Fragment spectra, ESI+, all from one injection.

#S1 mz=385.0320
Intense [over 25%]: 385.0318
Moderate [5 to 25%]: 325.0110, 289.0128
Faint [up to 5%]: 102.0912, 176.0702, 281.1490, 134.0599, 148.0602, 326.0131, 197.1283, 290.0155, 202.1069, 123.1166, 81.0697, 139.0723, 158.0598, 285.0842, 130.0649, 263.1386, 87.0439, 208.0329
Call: Likely formula C14H16Cl2N2O5 ([M+Na]+, ion C14H16Cl2N2NaO5+). Another ion of the same compound would help confirm this. Eluted at 184 s.
Peak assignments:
- 385.0318: C14H16Cl2N2NaO5+ precursor
- 325.0110: C12H12Cl2N2NaO3+
- 289.0128: C11H11Cl2N2O3+
- 202.1069: C9H16NO4+
- 176.0702: C10H10NO2+
- 148.0602: C5H10NO4+
- 134.0599: C8H8NO+
- 123.1166: C9H15+
- 102.0912: C5H12NO+
- 81.0697: C6H9+

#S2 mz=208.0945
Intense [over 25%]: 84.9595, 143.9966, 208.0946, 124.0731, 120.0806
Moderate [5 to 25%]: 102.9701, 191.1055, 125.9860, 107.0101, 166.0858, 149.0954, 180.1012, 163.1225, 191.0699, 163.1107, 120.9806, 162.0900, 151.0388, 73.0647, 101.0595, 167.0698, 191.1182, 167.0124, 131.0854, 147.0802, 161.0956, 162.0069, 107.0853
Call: Ion formula probably C9H15NNaO3+. This spectrum alone may not be enough to confirm it. Some main peaks are unassigned, so the spectrum may be mixed. Eluted at 184 s.

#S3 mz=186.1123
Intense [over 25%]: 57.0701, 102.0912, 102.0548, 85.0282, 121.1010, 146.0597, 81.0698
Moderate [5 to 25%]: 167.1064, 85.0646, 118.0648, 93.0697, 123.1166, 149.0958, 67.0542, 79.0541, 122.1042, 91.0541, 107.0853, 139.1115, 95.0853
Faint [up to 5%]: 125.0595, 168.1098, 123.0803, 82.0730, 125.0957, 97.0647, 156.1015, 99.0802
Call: Likely formula C9H15NO3 ([M+H]+, ion C9H16NO3+). Eluted at 185 s.
Ranked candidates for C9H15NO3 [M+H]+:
- 0.07 CC(=O)CC(=O)NC(=O)CC(C)C (in silico)
- 0.06 2-methyl-N-(3-oxobutanoyl)butanamide, CCC(C)C(=O)NC(=O)CC(C)=O
- 0.04 N-(3-oxobutanoyl)pentanamide, CCCCC(=O)NC(=O)CC(C)=O
- 0.83 other
Peak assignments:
- 125.0595: C7H9O2+
- 123.0803: C8H11O+
- 118.0648: C8H8N+
- 107.0853: C8H11+
- 102.0912: C5H12NO+
- 102.0548: C4H8NO2+
- 95.0853: C7H11+
- 93.0697: C7H9+
- 91.0541: C7H7+
- 85.0646: C5H9O+
- 85.0282: C4H5O2+
- 81.0698: C6H9+
- 79.0541: C6H7+
- 67.0542: C5H7+
- 57.0701: C4H9+

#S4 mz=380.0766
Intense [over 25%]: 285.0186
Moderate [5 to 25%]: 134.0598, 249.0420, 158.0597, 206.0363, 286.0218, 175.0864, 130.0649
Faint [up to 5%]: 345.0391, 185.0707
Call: Likely formula C14H16Cl2N2O5 ([M+NH4]+, ion C14H20Cl2N3O5+). Eluted at 185 s.
Ranked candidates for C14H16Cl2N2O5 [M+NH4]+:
- 0.13 CC(=O)OCC(NC(=O)C(Cl)Cl)C(O)c1ccc(C(N)=O)cc1 (in silico)
- 0.03 CC(=O)OCC(NC(=O)C(Cl)Cl)C(O)c1ccc(NC=O)cc1 (in silico)
- 0.84 other
Peak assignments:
- 345.0391: C14H15Cl2N2O4+
- 285.0186: C12H11Cl2N2O2+
- 249.0420: C12H10ClN2O2+
- 206.0363: C11H9ClNO+
- 175.0864: C10H11N2O+
- 158.0597: C10H8NO+
- 134.0598: C8H8NO+
- 130.0649: C9H8N+

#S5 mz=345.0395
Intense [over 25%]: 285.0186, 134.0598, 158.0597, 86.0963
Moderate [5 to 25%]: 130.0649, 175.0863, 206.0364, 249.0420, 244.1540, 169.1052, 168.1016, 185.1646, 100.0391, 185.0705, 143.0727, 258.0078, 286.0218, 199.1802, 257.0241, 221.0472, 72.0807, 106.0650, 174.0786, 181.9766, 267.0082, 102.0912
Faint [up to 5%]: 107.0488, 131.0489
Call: Ion formula probably C14H15Cl2N2O4+. Eluted at 186 s.
Peak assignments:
- 285.0186: C12H11Cl2N2O2+
- 267.0082: C12H9Cl2N2O+
- 258.0078: C11H10Cl2NO2+
- 257.0241: C11H11Cl2N2O+
- 249.0420: C12H10ClN2O2+
- 221.0472: C11H10ClN2O+
- 206.0364: C11H9ClNO+
- 185.0705: C11H9N2O+
- 181.9766: C5H6Cl2NO2+
- 175.0863: C10H11N2O+
- 168.1016: C9H14NO2+
- 158.0597: C10H8NO+
- 134.0598: C8H8NO+
- 131.0489: C9H7O+
- 130.0649: C9H8N+
- 107.0488: C7H7O+
- 106.0650: C7H8N+
- 102.0912: C5H12NO+
- 100.0391: C4H6NO2+
- 86.0963: C5H12N+
- 72.0807: C4H10N+

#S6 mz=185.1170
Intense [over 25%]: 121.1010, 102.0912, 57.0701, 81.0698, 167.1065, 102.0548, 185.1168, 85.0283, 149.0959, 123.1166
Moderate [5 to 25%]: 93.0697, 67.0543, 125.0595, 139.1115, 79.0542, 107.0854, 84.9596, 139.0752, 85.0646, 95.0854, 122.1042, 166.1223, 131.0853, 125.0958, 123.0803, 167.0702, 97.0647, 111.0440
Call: Likely formula C10H16O3 ([M+H]+, ion C10H17O3+). Eluted at 187 s.
Peak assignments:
- 185.1168: C10H17O3+ precursor
- 167.1065: C10H15O2+
- 149.0959: C10H13O+
- 139.1115: C9H15O+
- 139.0752: C8H11O2+
- 131.0853: C10H11+
- 125.0958: C8H13O+
- 125.0595: C7H9O2+
- 123.1166: C9H15+
- 123.0803: C8H11O+
- 111.0440: C6H7O2+
- 107.0854: C8H11+
- 97.0647: C6H9O+
- 95.0854: C7H11+
- 93.0697: C7H9+
- 85.0646: C5H9O+
- 85.0283: C4H5O2+
- 81.0698: C6H9+
- 79.0542: C6H7+
- 67.0543: C5H7+
- 57.0701: C4H9+

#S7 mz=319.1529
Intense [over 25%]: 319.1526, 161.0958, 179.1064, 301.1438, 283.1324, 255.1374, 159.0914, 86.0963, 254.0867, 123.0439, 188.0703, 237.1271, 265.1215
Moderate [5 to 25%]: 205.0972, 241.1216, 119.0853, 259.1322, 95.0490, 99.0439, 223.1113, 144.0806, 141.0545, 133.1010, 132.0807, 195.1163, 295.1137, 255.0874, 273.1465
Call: Losses from the precursor: 2 H2O to 283.1324, 3 H2O to 265.1215, C2H4O2 to 259.1322, CH2O2 + H2O to 255.1374. By mass alone: 159.0914 C10H11N2+, 144.0806 C10H10N+, 141.0545 C7H9O3+, 133.1010 C10H13+, 132.0807 C9H10N+, 123.0439 C7H7O2+, 119.0853 C9H11+, 99.0439 C5H7O2+, 95.0490 C6H7O+, 86.0963 C5H12N+. Possible markers: 159.0914 (tryptophan immonium), 86.0963 (leucine or isoleucine immonium). No formula scored well. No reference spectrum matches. Eluted at 188 s.

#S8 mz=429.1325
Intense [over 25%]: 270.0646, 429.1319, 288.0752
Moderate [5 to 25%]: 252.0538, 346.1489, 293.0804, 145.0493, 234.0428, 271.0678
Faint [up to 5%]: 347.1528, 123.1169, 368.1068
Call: By mass alone: 145.0493 C6H9O4+. Ranked ion formulas (unconfirmed): C18H25N2O8S+ (89% of fragment height). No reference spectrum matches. Eluted at 189 s.

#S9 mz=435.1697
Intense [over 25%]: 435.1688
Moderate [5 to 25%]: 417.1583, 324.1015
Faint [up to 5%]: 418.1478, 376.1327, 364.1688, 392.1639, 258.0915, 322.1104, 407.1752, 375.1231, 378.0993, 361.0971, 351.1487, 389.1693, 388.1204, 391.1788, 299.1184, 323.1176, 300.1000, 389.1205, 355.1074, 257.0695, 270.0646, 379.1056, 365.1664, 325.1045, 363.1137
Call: Likely formula C28H22N2O3 ([M+H]+, ion C28H23N2O3+). Eluted at 189 s.
Peak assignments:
- 435.1688: C28H23N2O3+ precursor
- 417.1583: C28H21N2O2+
- 407.1752: C27H23N2O2+
- 392.1639: C27H22NO2+
- 391.1788: C27H23N2O+
- 376.1327: C26H18NO2+
- 364.1688: C26H22NO+
- 361.0971: C24H13N2O2+
- 355.1074: C22H15N2O3+
- 351.1487: C24H19N2O+
- 324.1015: C22H14NO2+
- 323.1176: C22H15N2O+
- 322.1104: C22H14N2O+•
- 299.1184: C20H15N2O+
- 258.0915: C18H12NO+
- 257.0695: C17H9N2O+

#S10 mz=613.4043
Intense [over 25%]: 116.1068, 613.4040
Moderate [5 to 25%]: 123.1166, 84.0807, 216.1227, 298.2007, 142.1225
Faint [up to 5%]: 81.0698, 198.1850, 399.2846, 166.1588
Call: Likely formula C32H56N2O9 ([M+H]+, ion C32H57N2O9+). Eluted at 190 s.
Peak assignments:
- 613.4040: C32H57N2O9+ precursor
- 298.2007: C16H28NO4+
- 216.1227: C10H18NO4+
- 142.1225: C8H16NO+
- 123.1166: C9H15+
- 116.1068: C6H14NO+
- 84.0807: C5H10N+
- 81.0698: C6H9+

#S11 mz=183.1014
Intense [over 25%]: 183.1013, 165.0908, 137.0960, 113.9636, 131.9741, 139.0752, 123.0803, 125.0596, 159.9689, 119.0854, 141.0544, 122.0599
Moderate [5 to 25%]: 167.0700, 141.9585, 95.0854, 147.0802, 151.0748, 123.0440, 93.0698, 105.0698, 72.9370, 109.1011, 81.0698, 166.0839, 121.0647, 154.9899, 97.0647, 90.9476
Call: Likely formula C10H14O3 ([M+H]+, ion C10H15O3+). Eluted at 191 s.
Ranked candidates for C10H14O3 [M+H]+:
- 0.10 Ramulosin, CC1CC2CCCC(O)=C2C(=O)O1
- 0.90 other
Peak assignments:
- 183.1013: C10H15O3+ precursor
- 167.0700: C9H11O3+
- 165.0908: C10H13O2+
- 151.0748: C9H11O2+
- 147.0802: C10H11O+
- 141.0544: C7H9O3+
- 139.0752: C8H11O2+
- 137.0960: C9H13O+
- 125.0596: C7H9O2+
- 123.0803: C8H11O+
- 123.0440: C7H7O2+
- 121.0647: C8H9O+
- 119.0854: C9H11+
- 109.1011: C8H13+
- 105.0698: C8H9+
- 97.0647: C6H9O+
- 95.0854: C7H11+
- 93.0698: C7H9+
- 81.0698: C6H9+

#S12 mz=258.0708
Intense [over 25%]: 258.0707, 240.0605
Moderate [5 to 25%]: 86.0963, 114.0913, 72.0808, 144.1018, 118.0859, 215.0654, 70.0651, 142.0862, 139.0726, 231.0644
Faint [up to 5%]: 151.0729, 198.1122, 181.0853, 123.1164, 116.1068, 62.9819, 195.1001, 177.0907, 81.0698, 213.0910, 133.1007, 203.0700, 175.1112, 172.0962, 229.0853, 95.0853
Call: Losses from the precursor: H2O to 240.0605, HNCO to 215.0654. Ranked ion formulas (unconfirmed): C9H12N3O6+ (58% of fragment height); C12H17ClNOS+ (58% of fragment height); C11H17NO2PS+ (74% of fragment height). The first would be C9H11N3O6 as [M+H]+. Under C9H12N3O6+: fragment formulas: 240.0605 C9H10N3O5+, 215.0654 C8H11N2O5+, 142.0862 C7H12NO2+, 114.0913 C6H12NO+, 95.0853 C7H11+, 81.0698 C6H9+, 70.0651 C4H8N+. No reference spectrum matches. Eluted at 191 s.

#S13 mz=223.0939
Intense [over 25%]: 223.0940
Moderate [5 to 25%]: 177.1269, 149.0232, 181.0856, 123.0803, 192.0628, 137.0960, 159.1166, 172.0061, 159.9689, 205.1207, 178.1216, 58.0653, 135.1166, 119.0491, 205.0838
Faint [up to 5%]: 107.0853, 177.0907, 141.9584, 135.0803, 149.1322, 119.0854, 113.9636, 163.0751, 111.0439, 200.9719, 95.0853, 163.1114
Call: Ion formula probably C10H16NaO4+. A better scan would help confirm this. Eluted at 191 s.

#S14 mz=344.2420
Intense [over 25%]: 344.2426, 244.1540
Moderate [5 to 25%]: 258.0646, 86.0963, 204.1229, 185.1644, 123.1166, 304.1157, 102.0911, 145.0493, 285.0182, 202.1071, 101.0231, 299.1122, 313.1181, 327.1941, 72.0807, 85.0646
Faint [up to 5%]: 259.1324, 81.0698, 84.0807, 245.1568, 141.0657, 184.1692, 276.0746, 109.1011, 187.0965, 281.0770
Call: Likely formula C18H33NO5 ([M+H]+, ion C18H34NO5+). A better scan would help confirm this. Eluted at 192 s.
Ranked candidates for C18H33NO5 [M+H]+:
- 0.06 CCCOC(=O)CCC(=O)OC1CC(C)(C)N(CCO)C(C)(C)C1 (in silico)
- 0.04 CC(C)OC(=O)CCC(=O)OC1CC(C)(C)N(CCO)C(C)(C)C1 (in silico)
- 0.90 other
Peak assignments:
- 344.2426: C18H34NO5+ precursor
- 244.1540: C12H22NO4+
- 204.1229: C9H18NO4+
- 202.1071: C9H16NO4+
- 187.0965: C9H15O4+
- 184.1692: C11H22NO+
- 145.0493: C6H9O4+
- 123.1166: C9H15+
- 109.1011: C8H13+
- 102.0911: C5H12NO+
- 101.0231: C4H5O3+
- 86.0963: C5H12N+
- 85.0646: C5H9O+
- 84.0807: C5H10N+
- 81.0698: C6H9+
- 72.0807: C4H10N+

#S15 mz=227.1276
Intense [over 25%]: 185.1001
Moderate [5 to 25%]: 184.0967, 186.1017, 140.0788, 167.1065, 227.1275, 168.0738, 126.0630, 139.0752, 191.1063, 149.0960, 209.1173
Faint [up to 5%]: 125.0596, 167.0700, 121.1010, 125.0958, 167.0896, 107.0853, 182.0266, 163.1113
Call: Ion formula C12H19O4+; adduct and structure open. A better scan would help confirm this. Some main peaks are unassigned, so the spectrum may be mixed. Eluted at 193 s.

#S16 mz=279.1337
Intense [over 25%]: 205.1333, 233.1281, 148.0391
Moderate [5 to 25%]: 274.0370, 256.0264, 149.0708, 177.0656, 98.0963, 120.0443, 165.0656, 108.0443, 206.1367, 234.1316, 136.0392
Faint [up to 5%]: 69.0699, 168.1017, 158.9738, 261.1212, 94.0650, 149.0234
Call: Ion formula probably C14H19N2O4+. Eluted at 193 s.
Peak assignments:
- 233.1281: C13H17N2O2+
- 205.1333: C12H17N2O+
- 177.0656: C9H9N2O2+
- 165.0656: C8H9N2O2+
- 149.0708: C8H9N2O+
- 148.0391: C8H6NO2+
- 136.0392: C7H6NO2+
- 120.0443: C7H6NO+
- 108.0443: C6H6NO+
- 98.0963: C6H12N+

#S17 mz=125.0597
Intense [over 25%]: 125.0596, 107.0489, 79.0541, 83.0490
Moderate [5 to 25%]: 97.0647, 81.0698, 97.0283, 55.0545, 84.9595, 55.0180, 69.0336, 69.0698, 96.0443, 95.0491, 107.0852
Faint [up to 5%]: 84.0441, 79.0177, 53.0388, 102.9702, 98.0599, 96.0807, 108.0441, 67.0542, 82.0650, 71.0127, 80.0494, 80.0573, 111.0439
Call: Likely formula C7H8O2 ([M+H]+, ion C7H9O2+). Eluted at 194 s.
Peak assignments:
- 125.0596: C7H9O2+ precursor
- 107.0489: C7H7O+
- 97.0647: C6H9O+
- 97.0283: C5H5O2+
- 95.0491: C6H7O+
- 83.0490: C5H7O+
- 81.0698: C6H9+
- 79.0541: C6H7+
- 79.0177: C5H3O+
- 71.0127: C3H3O2+
- 69.0698: C5H9+
- 69.0336: C4H5O+
- 67.0542: C5H7+
- 55.0545: C4H7+
- 55.0180: C3H3O+
- 53.0388: C4H5+

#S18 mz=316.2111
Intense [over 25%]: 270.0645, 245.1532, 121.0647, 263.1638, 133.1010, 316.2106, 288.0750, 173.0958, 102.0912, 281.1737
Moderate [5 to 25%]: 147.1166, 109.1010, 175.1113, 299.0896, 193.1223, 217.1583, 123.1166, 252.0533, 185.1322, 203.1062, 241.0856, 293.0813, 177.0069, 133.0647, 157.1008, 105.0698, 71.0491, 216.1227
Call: Ion formula C16H30NO5+; adduct and structure open. Eluted at 195 s.
Peak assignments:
- 316.2106: C16H30NO5+ precursor
- 281.1737: C16H25O4+
- 263.1638: C16H23O3+
- 245.1532: C16H21O2+
- 217.1583: C15H21O+
- 216.1227: C10H18NO4+
- 203.1062: C13H15O2+
- 185.1322: C14H17+
- 173.0958: C12H13O+
- 157.1008: C12H13+
- 147.1166: C11H15+
- 133.1010: C10H13+
- 133.0647: C9H9O+
- 123.1166: C9H15+
- 121.0647: C8H9O+
- 109.1010: C8H13+
- 105.0698: C8H9+
- 71.0491: C4H7O+

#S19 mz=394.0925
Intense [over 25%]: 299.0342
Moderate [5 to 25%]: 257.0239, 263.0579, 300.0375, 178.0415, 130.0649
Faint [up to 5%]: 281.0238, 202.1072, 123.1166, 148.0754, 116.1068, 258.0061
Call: Likely formula C15H18Cl2N2O5 ([M+NH4]+, ion C15H22Cl2N3O5+). Eluted at 196 s.
Ranked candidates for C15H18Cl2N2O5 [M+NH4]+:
- 0.20 CC(=O)Nc1ccc(C(O)C(COC(C)=O)NC(=O)C(Cl)Cl)cc1 (in silico)
- 0.80 other
Peak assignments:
- 299.0342: C13H13Cl2N2O2+
- 263.0579: C13H12ClN2O2+
- 257.0239: C11H11Cl2N2O+
- 178.0415: C10H9ClN+
- 130.0649: C9H8N+

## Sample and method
Organism: Alternaria
MS platform: Q Exactive
Study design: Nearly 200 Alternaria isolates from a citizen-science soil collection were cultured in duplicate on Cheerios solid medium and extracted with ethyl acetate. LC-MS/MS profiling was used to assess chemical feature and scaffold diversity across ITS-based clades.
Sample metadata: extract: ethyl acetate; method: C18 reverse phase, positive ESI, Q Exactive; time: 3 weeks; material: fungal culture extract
Study: Chemical and Genetic Fungal Diversity
Keywords: LCMS, ALTERNARIA
MassIVE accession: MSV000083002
